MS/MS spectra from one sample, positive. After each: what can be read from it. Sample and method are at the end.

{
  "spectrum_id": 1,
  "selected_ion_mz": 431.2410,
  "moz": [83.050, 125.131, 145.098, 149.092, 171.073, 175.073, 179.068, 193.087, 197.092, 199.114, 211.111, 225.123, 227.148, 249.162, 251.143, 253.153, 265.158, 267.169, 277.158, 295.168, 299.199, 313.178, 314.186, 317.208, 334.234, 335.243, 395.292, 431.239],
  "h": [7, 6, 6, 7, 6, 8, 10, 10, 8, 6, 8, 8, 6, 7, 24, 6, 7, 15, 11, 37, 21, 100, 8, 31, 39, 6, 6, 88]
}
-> Ion formula probably C23H36NaO6+. RT 302 s.
Fragment ions: 431.239: precursor; 317.208: C18H30NaO3+; 299.199: C20H27O2+; 295.168: C20H23O2+; 277.158: C20H21O+; 211.111: C15H15O+; 197.092: C12H14NaO+; 179.068: C8H12NaO3+; 175.073: C9H12NaO2+; 83.050: C5H7O+

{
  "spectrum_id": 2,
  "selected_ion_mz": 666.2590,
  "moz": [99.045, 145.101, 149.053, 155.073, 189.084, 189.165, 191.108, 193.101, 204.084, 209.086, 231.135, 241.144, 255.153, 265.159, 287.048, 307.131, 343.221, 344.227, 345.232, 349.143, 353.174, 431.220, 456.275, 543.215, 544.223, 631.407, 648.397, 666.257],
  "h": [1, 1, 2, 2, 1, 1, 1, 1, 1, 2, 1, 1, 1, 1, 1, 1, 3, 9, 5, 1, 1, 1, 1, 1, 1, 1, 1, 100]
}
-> Fragments with one fitting formula: 145.101 C11H13+. RT 270 s.

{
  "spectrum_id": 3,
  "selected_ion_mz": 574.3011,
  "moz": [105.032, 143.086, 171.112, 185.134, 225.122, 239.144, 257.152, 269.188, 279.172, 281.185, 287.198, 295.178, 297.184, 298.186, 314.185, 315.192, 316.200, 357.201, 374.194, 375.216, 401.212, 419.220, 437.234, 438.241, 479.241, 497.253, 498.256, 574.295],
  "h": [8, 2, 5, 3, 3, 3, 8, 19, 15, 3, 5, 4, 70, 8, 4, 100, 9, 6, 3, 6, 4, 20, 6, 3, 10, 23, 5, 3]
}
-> Ion formula probably C31H44NO9+. Another ion of the same compound would help confirm this. RT 299 s.

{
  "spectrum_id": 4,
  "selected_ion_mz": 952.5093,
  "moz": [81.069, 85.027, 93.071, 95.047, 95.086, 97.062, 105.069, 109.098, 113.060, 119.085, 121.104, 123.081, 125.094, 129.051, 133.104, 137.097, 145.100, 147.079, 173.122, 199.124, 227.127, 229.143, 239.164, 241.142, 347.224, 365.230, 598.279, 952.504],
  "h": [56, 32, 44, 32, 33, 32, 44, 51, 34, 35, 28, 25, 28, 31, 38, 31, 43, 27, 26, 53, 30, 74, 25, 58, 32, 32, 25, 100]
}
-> Fragments with one fitting formula: 145.100 C11H13+, 123.081 C8H11O+, 119.085 C9H11+, 113.060 C6H9O2+, 105.069 C8H9+, 95.086 C7H11+, 81.069 C6H9+. RT 267 s.

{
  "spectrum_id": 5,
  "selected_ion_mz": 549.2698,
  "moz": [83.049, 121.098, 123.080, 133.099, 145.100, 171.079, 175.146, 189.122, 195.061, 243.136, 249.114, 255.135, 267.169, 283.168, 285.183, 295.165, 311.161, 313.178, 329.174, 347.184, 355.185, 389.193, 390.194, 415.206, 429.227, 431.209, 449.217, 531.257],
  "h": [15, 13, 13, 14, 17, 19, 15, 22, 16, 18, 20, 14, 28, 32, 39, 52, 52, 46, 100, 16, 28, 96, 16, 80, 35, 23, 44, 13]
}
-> Mass differences fit H2O to 531.257. Fragments with one fitting formula: 145.100 C11H13+, 123.080 C8H11O+. RT 311 s.

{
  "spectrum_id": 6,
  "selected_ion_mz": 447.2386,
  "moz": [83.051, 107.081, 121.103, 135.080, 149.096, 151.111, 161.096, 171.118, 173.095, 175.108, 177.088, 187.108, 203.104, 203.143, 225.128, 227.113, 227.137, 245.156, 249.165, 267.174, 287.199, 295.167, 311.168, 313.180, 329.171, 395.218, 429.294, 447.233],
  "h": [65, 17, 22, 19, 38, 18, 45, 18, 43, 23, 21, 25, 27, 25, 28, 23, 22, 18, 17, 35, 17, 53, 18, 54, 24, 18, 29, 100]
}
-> Mass differences fit C6H12O6 to 267.174. Fragments with one fitting formula: 149.096 C10H13O+, 107.081 C3H11N2O2+. RT 288 s.

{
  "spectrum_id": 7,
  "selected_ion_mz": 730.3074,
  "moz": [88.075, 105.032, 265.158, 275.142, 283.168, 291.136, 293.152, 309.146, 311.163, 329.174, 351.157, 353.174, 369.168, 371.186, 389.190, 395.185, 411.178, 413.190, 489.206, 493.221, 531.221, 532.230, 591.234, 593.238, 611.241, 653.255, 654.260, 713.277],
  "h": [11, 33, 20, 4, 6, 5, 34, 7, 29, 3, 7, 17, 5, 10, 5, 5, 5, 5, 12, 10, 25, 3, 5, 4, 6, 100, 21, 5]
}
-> Likely C=C1C(OC(C)=O)C(OC(=O)c2ccccc2)C(=O)C(C)(C)C=CC(C)C(=O)C2(OC(C)=O)CC(C)(OC(C)=O)C(OC(C)=O)C2C1OC(C)=O or a close isomer (C37H44O14, [M+NH4]+). RT 282 s.
Fragment ions: 713.277: C37H45O14+; 653.255: C35H41O12+; 593.238: C33H37O10+; 531.221: C28H35O10+; 493.221: C29H33O7+; 411.178: C24H27O6+; 395.185: C24H27O5+; 389.190: C29H25O+; 371.186: C25H25NO2+•; 369.168: C22H25O5+; 353.174: C22H25O4+; 351.157: C22H23O4+; 311.163: C20H23O3+; 293.152: C20H21O2+; 291.136: C20H19O2+; 283.168: C19H23O2+; 265.158: C19H21O+

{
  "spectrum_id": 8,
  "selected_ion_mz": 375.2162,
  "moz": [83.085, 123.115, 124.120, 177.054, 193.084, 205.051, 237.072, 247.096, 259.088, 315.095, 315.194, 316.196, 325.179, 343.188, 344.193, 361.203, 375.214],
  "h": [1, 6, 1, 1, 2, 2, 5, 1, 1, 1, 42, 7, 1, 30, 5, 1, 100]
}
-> Ion formula C22H31O5+; adduct and structure open. This scan alone may not settle the call. RT 309 s.

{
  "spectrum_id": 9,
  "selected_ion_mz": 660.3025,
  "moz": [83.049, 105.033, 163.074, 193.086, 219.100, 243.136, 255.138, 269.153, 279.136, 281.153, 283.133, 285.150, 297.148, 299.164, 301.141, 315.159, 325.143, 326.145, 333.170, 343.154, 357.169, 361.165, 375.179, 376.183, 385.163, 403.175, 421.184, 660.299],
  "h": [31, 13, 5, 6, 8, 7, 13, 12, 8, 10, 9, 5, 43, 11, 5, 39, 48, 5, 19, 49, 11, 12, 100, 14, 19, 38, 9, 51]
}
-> Fragments with one fitting formula: 83.049 C5H7O+. Tentative formulas, best first: C34H46NO12+ (96% of fragment height). RT 269 s.

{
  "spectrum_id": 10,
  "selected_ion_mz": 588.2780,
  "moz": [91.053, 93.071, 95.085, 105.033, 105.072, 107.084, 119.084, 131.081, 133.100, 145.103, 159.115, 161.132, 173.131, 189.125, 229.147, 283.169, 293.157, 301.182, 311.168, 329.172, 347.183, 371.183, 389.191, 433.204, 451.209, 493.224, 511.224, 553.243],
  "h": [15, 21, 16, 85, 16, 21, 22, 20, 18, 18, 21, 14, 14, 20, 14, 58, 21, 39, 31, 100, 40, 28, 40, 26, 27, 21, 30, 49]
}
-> Fragments with one fitting formula: 173.131 C13H17+, 161.132 C12H17+, 131.081 C5H11N2O2+, 95.085 C7H11+. RT 273 s.

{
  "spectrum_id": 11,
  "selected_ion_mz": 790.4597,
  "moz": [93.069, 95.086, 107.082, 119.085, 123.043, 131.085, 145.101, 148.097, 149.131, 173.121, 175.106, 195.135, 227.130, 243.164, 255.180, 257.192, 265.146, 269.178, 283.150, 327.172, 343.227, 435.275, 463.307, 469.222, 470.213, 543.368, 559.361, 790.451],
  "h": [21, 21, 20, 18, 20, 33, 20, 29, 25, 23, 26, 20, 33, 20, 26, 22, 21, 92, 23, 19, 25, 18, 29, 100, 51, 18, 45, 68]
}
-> Fragments with one fitting formula: 148.097 C6H14NO3+, 145.101 C11H13+, 131.085 C10H11+, 119.085 C9H11+, 107.082 C3H11N2O2+. RT 274 s.

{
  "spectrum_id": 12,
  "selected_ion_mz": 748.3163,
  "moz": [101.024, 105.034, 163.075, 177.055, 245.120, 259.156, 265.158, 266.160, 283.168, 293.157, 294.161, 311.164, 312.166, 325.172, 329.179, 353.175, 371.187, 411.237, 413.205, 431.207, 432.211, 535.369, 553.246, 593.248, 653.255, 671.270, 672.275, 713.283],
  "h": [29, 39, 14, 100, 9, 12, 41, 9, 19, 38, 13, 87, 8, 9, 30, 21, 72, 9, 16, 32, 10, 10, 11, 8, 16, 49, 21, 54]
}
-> Ion formula probably C37H50NO15+. RT 256 s.
Fragment ions: 671.270: C35H43O13+; 653.255: C35H41O12+; 553.246: C24H41O14+; 431.207: C24H31O7+; 413.205: C20H31NO8+•; 411.237: C22H35O7+; 371.187: C25H25NO2+•; 353.175: C22H25O4+; 329.179: C13H29O9+; 311.164: C20H23O3+; 283.168: C19H23O2+; 265.158: C19H21O+; 259.156: C16H21NO2+•; 163.075: C10H11O2+; 105.034: C7H5O+; 101.024: C4H5O3+

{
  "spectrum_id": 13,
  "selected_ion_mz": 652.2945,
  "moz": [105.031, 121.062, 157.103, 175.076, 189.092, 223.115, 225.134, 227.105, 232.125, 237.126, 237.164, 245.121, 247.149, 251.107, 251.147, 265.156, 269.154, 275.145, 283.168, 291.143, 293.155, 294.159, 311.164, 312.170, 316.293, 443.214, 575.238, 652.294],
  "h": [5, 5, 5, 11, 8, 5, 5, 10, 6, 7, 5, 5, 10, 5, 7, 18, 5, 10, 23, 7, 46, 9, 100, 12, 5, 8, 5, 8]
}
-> Ion formula probably C32H46NO13+. Another ion of the same compound would help confirm this. RT 251 s.
Fragment ions: 652.294: precursor; 311.164: C20H23O3+; 291.143: C13H23O7+; 283.168: C19H23O2+; 269.154: C18H21O2+; 251.147: C11H23O6+; 251.107: C17H15O2+; 237.164: C18H21+; 237.126: C17H17O+; 225.134: C9H21O6+; 175.076: C11H11O2+

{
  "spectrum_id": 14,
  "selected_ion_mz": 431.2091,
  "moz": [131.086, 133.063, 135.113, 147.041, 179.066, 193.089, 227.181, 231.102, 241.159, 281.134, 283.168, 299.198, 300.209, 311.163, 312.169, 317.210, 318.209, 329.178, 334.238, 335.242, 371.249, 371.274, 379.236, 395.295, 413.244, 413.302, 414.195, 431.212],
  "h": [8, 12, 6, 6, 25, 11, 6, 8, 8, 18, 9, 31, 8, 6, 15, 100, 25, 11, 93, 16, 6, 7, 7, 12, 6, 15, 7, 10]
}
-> Ion formula probably C24H31O7+. This scan alone may not settle the call. Some main peaks are unassigned, so the spectrum may be mixed. RT 273 s.

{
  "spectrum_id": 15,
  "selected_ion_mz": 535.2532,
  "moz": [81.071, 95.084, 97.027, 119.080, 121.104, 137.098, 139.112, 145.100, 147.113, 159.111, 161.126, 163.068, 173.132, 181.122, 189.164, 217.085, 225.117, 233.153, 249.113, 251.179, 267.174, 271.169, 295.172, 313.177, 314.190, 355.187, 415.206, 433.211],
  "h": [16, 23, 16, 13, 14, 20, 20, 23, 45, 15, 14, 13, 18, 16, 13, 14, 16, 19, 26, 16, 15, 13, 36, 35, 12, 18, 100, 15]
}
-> Ion formula probably C28H39O10+. Another ion of the same compound would help confirm this. Some main peaks are unassigned, so the spectrum may be mixed. RT 296 s.

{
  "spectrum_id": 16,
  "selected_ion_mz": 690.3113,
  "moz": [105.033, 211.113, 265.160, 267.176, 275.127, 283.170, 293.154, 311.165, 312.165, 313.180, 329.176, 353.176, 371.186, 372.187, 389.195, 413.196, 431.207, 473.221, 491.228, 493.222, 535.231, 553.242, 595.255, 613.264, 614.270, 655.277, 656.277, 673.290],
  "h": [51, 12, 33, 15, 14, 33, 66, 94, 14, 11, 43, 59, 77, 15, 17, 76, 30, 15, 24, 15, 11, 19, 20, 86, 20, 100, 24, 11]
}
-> Ion formula C35H48NO13+; adduct and structure open. RT 245 s.
Fragment ions: 613.264: C33H41O11+; 595.255: C33H39O10+; 553.242: C31H37O9+; 493.222: C29H33O7+; 491.228: C26H35O9+; 473.221: C19H37O13+; 413.196: C24H29O6+; 389.195: C22H29O6+; 371.186: C25H25NO2+•; 353.176: C25H23NO+•; 329.176: C23H23NO+•; 313.180: C20H25O3+; 312.165: C12H26NO8+; 311.165: C20H23O3+; 293.154: C20H21O2+; 283.170: C19H23O2+; 275.127: C16H19O4+; 105.033: C7H5O+

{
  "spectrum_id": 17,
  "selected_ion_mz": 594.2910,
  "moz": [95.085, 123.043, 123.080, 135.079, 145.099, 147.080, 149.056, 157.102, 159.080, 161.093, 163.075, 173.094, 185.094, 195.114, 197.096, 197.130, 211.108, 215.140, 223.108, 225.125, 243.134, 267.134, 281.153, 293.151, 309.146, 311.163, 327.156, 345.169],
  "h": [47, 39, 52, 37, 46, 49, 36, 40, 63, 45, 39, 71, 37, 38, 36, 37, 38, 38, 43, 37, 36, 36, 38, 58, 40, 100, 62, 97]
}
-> C30H44NO11+; most likely C30H40O11 as [M+NH4]+. No structure assigned. RT 282 s.

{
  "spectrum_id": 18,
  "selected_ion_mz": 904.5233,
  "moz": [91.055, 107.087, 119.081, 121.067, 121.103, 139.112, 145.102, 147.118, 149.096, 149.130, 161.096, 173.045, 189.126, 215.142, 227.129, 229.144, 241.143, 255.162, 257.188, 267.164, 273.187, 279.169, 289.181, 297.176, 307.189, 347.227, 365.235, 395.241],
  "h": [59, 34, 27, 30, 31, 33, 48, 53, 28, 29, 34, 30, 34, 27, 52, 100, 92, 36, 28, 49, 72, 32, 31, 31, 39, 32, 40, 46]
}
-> Fragments with one fitting formula: 149.096 C10H13O+, 139.112 C9H15O+, 119.081 C4H11N2O2+, 91.055 C7H7+. Possible markers: 91.055 (benzyl or tropylium). RT 244 s.

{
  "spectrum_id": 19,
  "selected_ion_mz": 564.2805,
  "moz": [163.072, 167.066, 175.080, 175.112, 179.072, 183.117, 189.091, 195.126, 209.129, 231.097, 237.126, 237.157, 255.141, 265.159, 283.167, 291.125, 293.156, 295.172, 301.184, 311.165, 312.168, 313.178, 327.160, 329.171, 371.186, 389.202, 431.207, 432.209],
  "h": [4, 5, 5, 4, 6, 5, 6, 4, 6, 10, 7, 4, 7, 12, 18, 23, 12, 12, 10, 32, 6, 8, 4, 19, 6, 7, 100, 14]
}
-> Ion formula probably C29H42NO10+. Another ion of the same compound would help confirm this. RT 254 s.
Fragment ions: 431.207: C24H31O7+; 371.186: C22H27O5+; 291.125: C19H17NO2+•; 283.167: C19H23O2+; 265.159: C19H21O+; 237.126: C17H17O+; 189.091: C12H13O2+; 183.117: C14H15+; 175.112: C12H15O+

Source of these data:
Species: Euphorbia segetalis
Mass spectrometer: Maxis II q-TOF
Preparation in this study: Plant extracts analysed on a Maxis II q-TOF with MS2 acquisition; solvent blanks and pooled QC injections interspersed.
Project: Various plant parts
